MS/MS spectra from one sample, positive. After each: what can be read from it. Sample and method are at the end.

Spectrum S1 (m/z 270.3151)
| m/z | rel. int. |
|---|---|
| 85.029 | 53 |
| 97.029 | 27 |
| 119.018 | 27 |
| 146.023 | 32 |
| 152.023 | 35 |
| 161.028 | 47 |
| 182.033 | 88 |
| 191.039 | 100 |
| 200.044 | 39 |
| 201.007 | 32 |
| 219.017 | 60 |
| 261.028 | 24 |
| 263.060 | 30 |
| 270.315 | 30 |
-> Ion formula probably C18H40N+. A better scan would help confirm this. Much of the strong signal is not assigned to this ion. Observed at 0.3 min.

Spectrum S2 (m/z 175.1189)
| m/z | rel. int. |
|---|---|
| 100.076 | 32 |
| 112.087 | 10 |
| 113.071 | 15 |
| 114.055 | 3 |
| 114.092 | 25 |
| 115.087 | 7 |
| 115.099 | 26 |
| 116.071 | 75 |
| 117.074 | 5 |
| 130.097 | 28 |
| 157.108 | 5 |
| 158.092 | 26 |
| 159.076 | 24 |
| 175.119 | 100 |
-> Tentatively Arginine, NC(N)=NCCCC(N)C(=O)O (C6H14N4O2, [M+H]+). (p = 0.64). Observed at 0.3 min.
Peak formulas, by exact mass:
- m/z 100.076 C5H10NO+ (CH5N3O lost)
- m/z 112.087 C5H10N3+ (CH5NO2 lost)
- m/z 113.071 C5H9N2O+ (CH6N2O lost)
- m/z 115.087 C5H11N2O+ (CH4N2O lost)
- m/z 116.071 C5H10NO2+ (CH5N3 lost)
- m/z 130.097 C5H12N3O+ (CH3NO lost)
- m/z 157.108 C6H13N4O+ (H2O lost)
- m/z 158.092 C6H12N3O2+ (NH3 lost)
- m/z 175.119 C6H15N4O2+ (precursor)
Structure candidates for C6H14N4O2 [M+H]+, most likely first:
- Arginine, NC(N)=NCCCC(N)C(=O)O (64%)
- not listed (36%)

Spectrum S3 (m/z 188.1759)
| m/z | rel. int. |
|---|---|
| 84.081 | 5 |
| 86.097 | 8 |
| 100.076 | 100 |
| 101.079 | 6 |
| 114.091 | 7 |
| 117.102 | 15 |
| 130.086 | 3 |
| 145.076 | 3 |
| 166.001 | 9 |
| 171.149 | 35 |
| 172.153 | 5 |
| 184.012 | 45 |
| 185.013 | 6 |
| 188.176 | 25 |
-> [M+H]+ of C9H21N3O; a weak lead is N1-Acetylspermidine, CC(=O)NCCCNCCCCN or something close to it. Class: Carboximidic acids and derivatives. (p = 0.53). Observed at 0.3 min.
Peak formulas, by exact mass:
- m/z 84.081 C5H10N+
- m/z 86.097 C5H12N+
- m/z 100.076 C5H10NO+ (C4H12N2 lost)
- m/z 114.091 C6H12NO+ (C3H10N2 lost)
- m/z 117.102 C5H13N2O+ (C4H9N lost)
- m/z 171.149 C9H19N2O+ (NH3 lost)
- m/z 188.176 C9H22N3O+ (precursor)
Structure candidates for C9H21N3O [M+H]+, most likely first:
- N1-Acetylspermidine, CC(=O)NCCCNCCCCN (19%)
- not listed (81%)

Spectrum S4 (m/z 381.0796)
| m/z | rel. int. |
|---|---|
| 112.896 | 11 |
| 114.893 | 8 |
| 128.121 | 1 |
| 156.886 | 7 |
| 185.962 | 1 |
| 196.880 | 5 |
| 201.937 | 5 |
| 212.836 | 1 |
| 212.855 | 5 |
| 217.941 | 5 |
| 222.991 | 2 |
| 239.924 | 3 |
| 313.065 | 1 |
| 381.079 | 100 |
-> Reads as inorganic or metal-containing ion. (p = 0.80). Observed at 0.3 min.

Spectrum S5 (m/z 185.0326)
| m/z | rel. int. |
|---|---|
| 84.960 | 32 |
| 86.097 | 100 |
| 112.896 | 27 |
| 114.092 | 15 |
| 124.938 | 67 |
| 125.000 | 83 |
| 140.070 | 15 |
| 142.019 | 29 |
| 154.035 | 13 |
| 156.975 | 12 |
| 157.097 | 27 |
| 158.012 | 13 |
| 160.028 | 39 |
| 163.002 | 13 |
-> Unknown. Observed at 0.3 min.

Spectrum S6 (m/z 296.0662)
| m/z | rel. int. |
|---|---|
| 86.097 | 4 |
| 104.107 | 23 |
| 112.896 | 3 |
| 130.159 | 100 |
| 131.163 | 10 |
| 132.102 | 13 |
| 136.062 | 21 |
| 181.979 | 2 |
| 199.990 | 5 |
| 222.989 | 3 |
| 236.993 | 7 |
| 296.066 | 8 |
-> [M+K]+ of C8H20NO6P, probably Glycero-3-phosphocholine, C[N+](C)(C)CCOP(=O)([O-])OCC(O)CO. Class: Glycerophospholipids. (p = 0.73). Observed at 0.3 min.
Peak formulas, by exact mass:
- m/z 104.107 C5H14NO+ choline
- m/z 132.102 C6H14NO2+
- m/z 199.990 C5H8KNO3P+ (C3H12O3 lost)
- m/z 236.993 C5H11KO6P+ from *CCOP(=O)([O-])OCC(O)CO
- m/z 296.066 C8H20KNO6P+ (precursor)
Structure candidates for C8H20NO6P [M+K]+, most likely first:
- Glycero-3-phosphocholine, C[N+](C)(C)CCOP(=O)([O-])OCC(O)CO (73%)
- beta-glycerylphosphocholine, C[N+](C)(C)CCOP(=O)([O-])OC(CO)CO (5%)
- not listed (22%)

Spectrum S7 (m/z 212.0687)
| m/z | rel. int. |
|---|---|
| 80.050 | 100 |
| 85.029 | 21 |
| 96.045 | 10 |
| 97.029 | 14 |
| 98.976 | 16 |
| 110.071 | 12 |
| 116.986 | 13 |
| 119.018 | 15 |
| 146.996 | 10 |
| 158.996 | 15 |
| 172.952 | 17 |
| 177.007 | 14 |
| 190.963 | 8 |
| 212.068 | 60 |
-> Ion formula probably C8H15KNO3+. Another ion of the same compound would help confirm this. (p = 0.79). Observed at 0.4 min.
Peak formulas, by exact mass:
- m/z 80.050 C5H6N+
- m/z 85.029 C4H5O2+
- m/z 96.045 C5H6NO+
- m/z 97.029 C5H5O2+
- m/z 212.068 C8H15KNO3+ (precursor)

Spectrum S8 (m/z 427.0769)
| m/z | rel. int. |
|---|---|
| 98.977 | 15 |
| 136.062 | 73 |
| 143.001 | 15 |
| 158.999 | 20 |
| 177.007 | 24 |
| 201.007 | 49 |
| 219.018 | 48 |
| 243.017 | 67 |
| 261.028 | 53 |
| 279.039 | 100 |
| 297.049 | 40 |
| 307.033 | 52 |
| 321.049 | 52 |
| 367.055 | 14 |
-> Losses from the precursor: C2H4O2 to 367.055. Observed at 0.4 min.

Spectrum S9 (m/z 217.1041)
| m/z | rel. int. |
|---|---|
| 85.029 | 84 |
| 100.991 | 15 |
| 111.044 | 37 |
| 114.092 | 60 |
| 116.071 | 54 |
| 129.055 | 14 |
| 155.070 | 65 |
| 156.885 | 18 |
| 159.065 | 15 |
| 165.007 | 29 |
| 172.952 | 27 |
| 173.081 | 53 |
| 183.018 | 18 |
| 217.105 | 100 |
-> Tentatively Azimexon, CC(C)(N1CC1C#N)N1CC1C(N)=O (C9H14N4O, [M+Na]+). A better scan would help confirm this. (p = 0.53). Observed at 0.4 min.
Peak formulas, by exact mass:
- m/z 114.092 C6H12NO+
- m/z 159.065 C6H8N4Na+ (C3H6O lost)
- m/z 217.105 C9H14N4NaO+ (precursor)
Structure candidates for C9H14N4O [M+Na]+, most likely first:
- Azimexon, CC(C)(N1CC1C#N)N1CC1C(N)=O (53%)
- not listed (47%)

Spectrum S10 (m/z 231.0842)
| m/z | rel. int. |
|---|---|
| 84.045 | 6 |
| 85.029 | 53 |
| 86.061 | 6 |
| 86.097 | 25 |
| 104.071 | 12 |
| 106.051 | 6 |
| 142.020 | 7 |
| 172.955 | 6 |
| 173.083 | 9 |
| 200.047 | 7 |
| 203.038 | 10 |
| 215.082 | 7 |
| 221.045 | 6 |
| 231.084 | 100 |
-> Ion formula probably C9H12N4NaO2+. Another ion of the same compound would help confirm this. (p = 0.79). Observed at 0.4 min.
Peak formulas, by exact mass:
- m/z 84.045 C4H6NO+
- m/z 85.029 C4H5O2+
- m/z 86.061 C4H8NO+
- m/z 104.071 C4H10NO2+
- m/z 231.084 C9H12N4NaO2+ (precursor)

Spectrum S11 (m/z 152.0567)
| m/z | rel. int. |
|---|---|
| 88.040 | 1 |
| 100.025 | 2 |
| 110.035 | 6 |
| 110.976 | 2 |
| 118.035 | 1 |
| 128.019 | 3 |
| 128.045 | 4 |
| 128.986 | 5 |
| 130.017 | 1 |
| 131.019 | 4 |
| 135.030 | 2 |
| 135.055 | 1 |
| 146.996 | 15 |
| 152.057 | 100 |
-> The ion is C5H6N5O+. Observed at 0.4 min.

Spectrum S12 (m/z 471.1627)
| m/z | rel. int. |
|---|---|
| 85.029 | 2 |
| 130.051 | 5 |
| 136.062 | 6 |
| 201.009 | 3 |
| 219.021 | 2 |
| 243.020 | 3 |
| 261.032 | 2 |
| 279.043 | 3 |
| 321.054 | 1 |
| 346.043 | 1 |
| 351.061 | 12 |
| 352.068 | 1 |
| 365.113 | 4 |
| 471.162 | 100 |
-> Ion formula probably C20H32KO10+. Another ion of the same compound would help confirm this. Observed at 0.4 min.

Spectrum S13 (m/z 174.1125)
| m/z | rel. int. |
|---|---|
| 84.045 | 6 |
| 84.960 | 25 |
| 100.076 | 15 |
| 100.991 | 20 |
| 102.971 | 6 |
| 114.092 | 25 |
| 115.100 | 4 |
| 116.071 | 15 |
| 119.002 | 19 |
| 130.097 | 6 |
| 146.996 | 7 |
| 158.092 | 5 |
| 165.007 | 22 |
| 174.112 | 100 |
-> C8H16NO3+; most likely C8H15NO3 as [M+H]+. No structure assigned. Observed at 0.4 min.

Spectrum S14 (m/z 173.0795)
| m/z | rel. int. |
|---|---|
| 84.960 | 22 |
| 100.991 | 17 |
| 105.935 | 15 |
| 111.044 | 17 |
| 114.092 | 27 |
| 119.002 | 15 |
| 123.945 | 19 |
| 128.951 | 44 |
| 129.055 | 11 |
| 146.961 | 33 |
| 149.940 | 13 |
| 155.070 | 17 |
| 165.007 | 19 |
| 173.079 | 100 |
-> No annotation. Observed at 0.4 min.

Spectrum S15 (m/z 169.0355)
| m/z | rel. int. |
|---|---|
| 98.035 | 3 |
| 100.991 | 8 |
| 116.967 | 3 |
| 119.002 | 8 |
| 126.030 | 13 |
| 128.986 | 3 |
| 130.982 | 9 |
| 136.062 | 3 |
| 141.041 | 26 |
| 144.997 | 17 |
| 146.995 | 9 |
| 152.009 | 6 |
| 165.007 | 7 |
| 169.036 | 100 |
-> [M+H]+ of C5H4N4O3; a weak lead is Uric acid, O=c1[nH]c(=O)c2[nH]c(O)nc2[nH]1 or something close to it. Observed at 0.4 min.

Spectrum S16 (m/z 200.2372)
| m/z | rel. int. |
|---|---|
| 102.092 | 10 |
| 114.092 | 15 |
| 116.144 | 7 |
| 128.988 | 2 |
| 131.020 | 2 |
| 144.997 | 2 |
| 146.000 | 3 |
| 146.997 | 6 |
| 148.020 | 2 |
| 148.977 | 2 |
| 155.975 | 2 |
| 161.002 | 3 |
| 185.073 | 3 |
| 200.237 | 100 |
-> Ion formula probably C13H30N+. Observed at 0.4 min.

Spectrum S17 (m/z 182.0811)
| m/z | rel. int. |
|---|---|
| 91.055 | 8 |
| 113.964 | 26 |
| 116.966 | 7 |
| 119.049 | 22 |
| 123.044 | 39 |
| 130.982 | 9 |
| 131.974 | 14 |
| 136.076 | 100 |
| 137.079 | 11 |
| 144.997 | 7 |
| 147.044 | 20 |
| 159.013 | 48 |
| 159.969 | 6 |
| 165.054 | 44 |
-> [M+H]+ of C9H11NO3, probably Tyrosine, NC(Cc1ccc(O)cc1)C(=O)O. Class: Carboxylic acids and derivatives. (p = 0.85). Observed at 0.4 min.
Peak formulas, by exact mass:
- m/z 91.055 C7H7+ benzyl/tropylium
- m/z 119.049 C8H7O+ (CH5NO2 lost)
- m/z 123.044 C7H7O2+ (C2H5NO lost)
- m/z 136.076 C8H10NO+ tyrosine immonium
- m/z 147.044 C9H7O2+ (H2O + NH3 lost)
- m/z 165.054 C9H9O3+ (NH3 lost)
Structure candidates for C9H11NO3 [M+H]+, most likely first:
- Tyrosine, NC(Cc1ccc(O)cc1)C(=O)O (85%)
- not listed (15%)

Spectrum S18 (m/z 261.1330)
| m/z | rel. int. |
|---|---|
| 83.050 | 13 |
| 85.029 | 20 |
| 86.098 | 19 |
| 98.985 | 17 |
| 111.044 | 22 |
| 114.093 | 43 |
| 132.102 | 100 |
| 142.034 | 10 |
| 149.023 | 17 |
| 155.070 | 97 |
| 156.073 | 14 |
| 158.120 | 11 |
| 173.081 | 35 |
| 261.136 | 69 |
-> Fragments with one fitting formula: 158.120 C8H16NO2+, 86.098 C5H12N+. Often a marker: 86.098 (leucine or isoleucine immonium); isomers are possible. Observed at 0.5 min.

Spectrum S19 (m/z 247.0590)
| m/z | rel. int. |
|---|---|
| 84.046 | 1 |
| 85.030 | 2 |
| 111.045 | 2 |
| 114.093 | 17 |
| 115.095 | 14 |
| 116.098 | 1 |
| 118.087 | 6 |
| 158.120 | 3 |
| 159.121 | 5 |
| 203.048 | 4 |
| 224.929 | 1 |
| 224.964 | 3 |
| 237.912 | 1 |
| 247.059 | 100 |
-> Ion formula probably C9H12KN4O2+. Another ion of the same compound would help confirm this. Observed at 0.5 min.

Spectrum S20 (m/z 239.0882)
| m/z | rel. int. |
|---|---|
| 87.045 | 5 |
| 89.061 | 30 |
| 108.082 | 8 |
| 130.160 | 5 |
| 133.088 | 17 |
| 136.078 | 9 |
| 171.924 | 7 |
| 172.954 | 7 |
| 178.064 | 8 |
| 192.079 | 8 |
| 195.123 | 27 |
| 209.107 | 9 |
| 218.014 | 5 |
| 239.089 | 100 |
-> The ion is C10H16NaO5+. Another ion of the same compound would help confirm this. Observed at 0.5 min.

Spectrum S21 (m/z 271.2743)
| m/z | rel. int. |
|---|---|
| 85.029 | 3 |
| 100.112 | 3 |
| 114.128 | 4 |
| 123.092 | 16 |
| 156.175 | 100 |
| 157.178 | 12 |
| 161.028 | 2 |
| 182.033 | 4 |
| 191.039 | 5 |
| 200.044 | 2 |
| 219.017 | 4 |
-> Formula candidates: C16H35N2O+ 0.19. Fragments with one fitting formula: 156.175 C10H22N+. Observed at 0.5 min.

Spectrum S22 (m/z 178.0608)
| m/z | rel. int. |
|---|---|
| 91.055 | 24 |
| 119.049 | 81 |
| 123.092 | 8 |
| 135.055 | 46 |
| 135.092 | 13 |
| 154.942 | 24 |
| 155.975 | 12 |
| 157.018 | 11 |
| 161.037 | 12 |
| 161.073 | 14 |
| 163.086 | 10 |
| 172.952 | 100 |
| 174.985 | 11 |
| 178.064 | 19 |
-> The ion is C8H8N3O2+. Observed at 0.5 min.

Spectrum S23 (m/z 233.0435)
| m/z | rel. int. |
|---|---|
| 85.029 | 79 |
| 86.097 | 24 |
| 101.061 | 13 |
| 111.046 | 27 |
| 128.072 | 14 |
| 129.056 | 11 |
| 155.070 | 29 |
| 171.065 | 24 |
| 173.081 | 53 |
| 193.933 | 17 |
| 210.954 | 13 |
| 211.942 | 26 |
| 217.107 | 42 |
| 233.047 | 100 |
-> Ion formula probably C8H10KN4O2+. Another ion of the same compound would help confirm this. Observed at 0.6 min.

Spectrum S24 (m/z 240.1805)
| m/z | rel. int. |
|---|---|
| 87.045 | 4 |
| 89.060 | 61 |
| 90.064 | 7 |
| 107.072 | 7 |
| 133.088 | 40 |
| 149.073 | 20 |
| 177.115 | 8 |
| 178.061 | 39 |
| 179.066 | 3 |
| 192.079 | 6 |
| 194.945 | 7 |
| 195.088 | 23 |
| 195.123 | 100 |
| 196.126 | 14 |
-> C10H26NO5+; most likely C10H22O5 as [M+NH4]+. No structure assigned. (p = 0.76). Observed at 0.6 min.
Peak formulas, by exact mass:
- m/z 87.045 C4H7O2+
- m/z 89.060 C4H9O2+
- m/z 107.072 C4H11O3+
- m/z 177.115 C8H17O4+ (C2H9NO lost)
- m/z 195.123 C8H19O5+ (C2H7N lost)
Structure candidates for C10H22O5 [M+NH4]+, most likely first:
- 3,6,9,12-Tetraoxatetradecan-1-ol, CCOCCOCCOCCOCCO (38%)
- not listed (62%)

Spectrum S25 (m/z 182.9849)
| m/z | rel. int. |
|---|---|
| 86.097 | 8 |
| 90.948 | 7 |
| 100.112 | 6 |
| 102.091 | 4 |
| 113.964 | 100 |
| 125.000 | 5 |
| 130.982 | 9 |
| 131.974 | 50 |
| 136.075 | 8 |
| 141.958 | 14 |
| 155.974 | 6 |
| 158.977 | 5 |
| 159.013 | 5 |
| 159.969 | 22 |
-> Reads as inorganic or metal-containing ion. (p = 0.80). Observed at 0.6 min.

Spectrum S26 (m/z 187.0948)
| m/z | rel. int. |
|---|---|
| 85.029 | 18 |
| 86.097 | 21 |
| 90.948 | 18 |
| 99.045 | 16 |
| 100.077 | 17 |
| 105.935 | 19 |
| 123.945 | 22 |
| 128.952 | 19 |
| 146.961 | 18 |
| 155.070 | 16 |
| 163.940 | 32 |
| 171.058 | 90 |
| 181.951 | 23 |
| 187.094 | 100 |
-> Reads as inorganic or metal-containing ion. A better scan would help confirm this. (p = 0.78). Observed at 0.6 min.

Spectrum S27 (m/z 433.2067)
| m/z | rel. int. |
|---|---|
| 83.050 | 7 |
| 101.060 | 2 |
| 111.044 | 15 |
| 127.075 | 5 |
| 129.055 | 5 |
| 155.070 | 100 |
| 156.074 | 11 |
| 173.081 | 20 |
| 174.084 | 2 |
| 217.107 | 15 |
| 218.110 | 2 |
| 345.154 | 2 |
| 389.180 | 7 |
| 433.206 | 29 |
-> Tentatively 1,4,7,14,17,20-hexaoxacyclohexacosane-8,13,21,26-tetrone, O=C1CCCCC(=O)OCCOCCOC(=O)CCCCC(=O)OCCOCCO1 (C20H32O10, [M+H]+). Class: Carboxylic acids and derivatives. (p = 0.67). Observed at 0.6 min.
Peak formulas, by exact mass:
- m/z 83.050 C5H7O+
- m/z 111.044 C6H7O2+
- m/z 127.075 C7H11O2+
- m/z 129.055 C6H9O3+
- m/z 217.107 C10H17O5+
- m/z 389.180 C18H29O9+ (C2H4O lost)
- m/z 433.206 C20H33O10+ (precursor)
Structure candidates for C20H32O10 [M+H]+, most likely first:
- 1,4,7,14,17,20-hexaoxacyclohexacosane-8,13,21,26-tetrone, O=C1CCCCC(=O)OCCOCCOC(=O)CCCCC(=O)OCCOCCO1 (67%)
- not listed (33%)

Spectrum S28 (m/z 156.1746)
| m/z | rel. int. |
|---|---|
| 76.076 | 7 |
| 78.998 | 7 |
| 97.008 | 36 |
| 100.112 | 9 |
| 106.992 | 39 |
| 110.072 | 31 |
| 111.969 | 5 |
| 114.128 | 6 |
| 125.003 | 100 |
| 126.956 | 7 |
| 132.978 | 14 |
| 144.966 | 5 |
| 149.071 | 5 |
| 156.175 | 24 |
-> The ion is C10H22N+. Much of the strong signal is not assigned to this ion. Observed at 0.6 min.

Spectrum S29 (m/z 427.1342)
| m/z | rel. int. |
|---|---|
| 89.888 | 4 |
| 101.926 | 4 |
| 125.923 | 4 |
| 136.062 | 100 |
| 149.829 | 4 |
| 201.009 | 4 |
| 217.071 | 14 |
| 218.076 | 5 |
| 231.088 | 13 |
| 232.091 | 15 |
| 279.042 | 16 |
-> Ion formula probably C19H19N6O6+. (p = 0.62). Observed at 0.6 min.
Structure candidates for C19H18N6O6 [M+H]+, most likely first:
- CC1(O)C(O)C(CON2C(=O)c3ccccc3C2=O)OC1n1cnc2c(N)ncnc21 (17%)
- COC1C(O)C(CON2C(=O)c3ccccc3C2=O)OC1n1cnc2c(N)ncnc21 (6%)
- not listed (77%)

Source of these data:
Organism or sample type: Homo sapiens
Acquired on: Q Exactive
Preparation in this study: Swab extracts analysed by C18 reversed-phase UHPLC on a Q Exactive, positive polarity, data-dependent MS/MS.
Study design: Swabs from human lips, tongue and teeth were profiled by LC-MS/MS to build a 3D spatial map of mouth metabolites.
Method: C18 RP-UHPLC, Q Exactive, positive mode
Material: mouth swab
Project: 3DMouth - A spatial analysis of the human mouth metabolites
Keywords: Human, Swab, Mouth, Teeth
Accession: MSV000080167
